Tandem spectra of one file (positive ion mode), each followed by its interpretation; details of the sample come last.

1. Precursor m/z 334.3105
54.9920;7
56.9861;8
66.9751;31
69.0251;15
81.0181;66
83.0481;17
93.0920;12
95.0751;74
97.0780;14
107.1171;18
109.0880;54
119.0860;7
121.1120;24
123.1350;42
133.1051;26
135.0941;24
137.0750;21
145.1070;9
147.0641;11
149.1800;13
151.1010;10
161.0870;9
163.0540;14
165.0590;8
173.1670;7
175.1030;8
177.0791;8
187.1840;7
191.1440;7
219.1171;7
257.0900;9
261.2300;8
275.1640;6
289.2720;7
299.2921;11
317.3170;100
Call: Composition C22H40NO+; not identified further. This scan alone may not settle the call. It comes off at 18.0 min.

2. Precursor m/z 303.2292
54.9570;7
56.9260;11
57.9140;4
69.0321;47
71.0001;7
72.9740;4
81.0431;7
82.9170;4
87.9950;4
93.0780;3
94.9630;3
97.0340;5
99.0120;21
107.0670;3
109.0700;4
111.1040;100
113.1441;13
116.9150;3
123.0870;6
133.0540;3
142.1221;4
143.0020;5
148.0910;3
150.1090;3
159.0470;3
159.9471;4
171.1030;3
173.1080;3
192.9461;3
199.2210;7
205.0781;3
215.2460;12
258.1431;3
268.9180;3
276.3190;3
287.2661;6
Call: Tentative composition C18H32NaO2+. This ion alone may not settle the call. Some main peaks are unassigned, so the spectrum may be mixed. It comes off at 18.0 min.

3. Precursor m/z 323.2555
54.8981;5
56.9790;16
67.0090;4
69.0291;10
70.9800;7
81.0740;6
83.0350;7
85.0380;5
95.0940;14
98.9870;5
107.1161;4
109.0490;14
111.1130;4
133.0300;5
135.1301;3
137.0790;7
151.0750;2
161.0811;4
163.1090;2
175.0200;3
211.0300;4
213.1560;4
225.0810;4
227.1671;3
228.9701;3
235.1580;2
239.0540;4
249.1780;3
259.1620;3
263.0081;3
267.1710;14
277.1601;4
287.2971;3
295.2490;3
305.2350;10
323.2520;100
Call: No confident formula. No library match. It comes off at 18.0 min.

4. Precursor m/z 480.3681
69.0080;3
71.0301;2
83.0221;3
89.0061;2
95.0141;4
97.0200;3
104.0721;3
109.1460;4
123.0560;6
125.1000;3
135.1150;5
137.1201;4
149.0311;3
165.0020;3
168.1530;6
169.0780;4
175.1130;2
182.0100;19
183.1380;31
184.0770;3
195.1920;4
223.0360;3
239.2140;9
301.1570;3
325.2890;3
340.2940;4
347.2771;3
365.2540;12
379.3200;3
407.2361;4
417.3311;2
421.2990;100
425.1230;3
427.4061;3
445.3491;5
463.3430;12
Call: Ion C28H50NO5+, likely [M+H]+ of C28H49NO5; structure open. It comes off at 18.0 min.

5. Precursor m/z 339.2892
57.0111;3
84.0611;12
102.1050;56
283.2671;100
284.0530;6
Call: Composition C21H39O3+; not identified further. This scan alone may not settle the call. Some main peaks are unassigned, so the spectrum may be mixed. It comes off at 18.0 min.

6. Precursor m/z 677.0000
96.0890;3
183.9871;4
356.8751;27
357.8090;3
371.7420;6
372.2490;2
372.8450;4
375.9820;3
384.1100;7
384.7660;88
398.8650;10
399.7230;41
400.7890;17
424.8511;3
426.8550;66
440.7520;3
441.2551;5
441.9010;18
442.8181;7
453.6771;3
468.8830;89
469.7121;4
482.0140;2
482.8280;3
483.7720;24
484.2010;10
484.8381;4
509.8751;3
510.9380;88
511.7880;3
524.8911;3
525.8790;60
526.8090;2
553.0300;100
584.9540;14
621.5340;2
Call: Likely inorganic or metal-containing ion. (p = 0.65). It comes off at 18.0 min.

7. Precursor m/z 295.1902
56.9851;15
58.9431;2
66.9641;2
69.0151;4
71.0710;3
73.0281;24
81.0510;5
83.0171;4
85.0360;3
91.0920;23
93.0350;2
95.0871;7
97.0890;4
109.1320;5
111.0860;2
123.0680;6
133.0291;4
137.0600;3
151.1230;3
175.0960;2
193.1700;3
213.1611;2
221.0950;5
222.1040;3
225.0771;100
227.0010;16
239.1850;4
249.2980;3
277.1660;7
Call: Tentative composition C17H27O4+. Some main peaks are unassigned, so the spectrum may be mixed. It comes off at 18.0 min.

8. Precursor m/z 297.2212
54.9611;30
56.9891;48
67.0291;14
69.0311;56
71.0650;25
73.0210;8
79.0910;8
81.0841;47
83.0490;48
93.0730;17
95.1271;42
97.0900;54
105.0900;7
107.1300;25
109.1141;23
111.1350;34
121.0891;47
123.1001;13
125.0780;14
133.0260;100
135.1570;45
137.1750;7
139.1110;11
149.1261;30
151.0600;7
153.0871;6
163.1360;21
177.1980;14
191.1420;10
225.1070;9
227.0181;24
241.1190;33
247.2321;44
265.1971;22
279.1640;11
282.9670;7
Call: No confident formula. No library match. It comes off at 18.0 min.

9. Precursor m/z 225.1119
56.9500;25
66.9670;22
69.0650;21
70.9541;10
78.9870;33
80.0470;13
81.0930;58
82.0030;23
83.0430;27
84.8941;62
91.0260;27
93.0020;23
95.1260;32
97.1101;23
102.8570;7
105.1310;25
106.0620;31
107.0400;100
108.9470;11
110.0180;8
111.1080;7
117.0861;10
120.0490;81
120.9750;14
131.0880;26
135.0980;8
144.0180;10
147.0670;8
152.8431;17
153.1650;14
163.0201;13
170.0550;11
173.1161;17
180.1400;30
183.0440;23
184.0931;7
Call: Composition C12H17O4+; not identified further. This scan alone may not settle the call. Some main peaks are unassigned, so the spectrum may be mixed. It comes off at 18.0 min.

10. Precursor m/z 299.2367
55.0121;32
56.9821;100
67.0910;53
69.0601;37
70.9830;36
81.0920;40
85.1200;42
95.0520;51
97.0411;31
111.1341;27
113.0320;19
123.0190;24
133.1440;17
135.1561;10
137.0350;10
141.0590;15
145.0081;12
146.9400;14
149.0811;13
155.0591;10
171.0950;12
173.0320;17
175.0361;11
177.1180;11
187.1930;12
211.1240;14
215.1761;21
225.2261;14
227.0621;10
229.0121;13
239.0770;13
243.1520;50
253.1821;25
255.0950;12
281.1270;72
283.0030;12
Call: No confident formula. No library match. It comes off at 18.0 min.

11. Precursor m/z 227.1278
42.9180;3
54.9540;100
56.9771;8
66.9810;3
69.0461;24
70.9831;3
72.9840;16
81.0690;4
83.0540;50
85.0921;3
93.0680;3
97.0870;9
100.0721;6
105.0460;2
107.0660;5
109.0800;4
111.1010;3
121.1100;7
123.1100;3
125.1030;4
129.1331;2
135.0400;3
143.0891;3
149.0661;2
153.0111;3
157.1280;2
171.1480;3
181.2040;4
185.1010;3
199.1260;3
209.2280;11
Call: Composition C12H19O4+; not identified further. This scan alone may not settle the call. Some main peaks are unassigned, so the spectrum may be mixed. It comes off at 18.0 min.

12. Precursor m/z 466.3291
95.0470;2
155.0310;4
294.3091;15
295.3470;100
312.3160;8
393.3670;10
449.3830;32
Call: Composition C23H49NO6P+; not identified further. This scan alone may not settle the call. It comes off at 18.0 min.

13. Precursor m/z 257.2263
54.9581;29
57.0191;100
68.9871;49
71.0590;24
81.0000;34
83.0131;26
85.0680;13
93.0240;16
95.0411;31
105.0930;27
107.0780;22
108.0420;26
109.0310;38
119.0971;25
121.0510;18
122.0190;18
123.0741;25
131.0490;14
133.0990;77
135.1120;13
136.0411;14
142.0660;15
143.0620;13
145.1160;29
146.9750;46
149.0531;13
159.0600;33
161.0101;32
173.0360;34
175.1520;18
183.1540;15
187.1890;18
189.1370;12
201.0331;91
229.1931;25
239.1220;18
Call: No confident formula. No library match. It comes off at 18.0 min.

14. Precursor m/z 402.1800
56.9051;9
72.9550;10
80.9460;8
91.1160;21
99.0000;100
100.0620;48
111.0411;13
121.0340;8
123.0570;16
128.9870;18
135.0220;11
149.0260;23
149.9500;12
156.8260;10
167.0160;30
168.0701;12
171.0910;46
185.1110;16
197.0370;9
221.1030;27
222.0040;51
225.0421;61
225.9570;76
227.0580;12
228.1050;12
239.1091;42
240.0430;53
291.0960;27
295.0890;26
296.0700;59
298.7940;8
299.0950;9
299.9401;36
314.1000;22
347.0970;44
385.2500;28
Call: No confident formula. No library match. It comes off at 18.0 min.

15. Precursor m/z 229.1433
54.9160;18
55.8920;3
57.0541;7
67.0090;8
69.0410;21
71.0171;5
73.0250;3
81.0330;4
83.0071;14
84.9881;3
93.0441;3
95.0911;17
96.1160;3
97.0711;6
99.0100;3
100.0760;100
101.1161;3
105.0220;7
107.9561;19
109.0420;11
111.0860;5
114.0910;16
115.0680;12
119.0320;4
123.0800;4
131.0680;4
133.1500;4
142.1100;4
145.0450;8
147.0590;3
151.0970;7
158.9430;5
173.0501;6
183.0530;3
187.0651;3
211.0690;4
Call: No confident formula. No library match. It comes off at 18.0 min.

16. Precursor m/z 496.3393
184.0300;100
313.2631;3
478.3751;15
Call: Tentative composition C24H51NO7P+. This scan alone may not settle the call. It comes off at 18.0 min.

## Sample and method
Organism or sample type: Homo sapiens
Instrument: Orbitrap Eclipse
Preparation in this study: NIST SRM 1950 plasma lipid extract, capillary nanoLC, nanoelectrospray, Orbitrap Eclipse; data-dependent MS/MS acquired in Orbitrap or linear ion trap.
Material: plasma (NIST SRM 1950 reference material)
Method: MS/MS in quadrupole linear ion trap
Study: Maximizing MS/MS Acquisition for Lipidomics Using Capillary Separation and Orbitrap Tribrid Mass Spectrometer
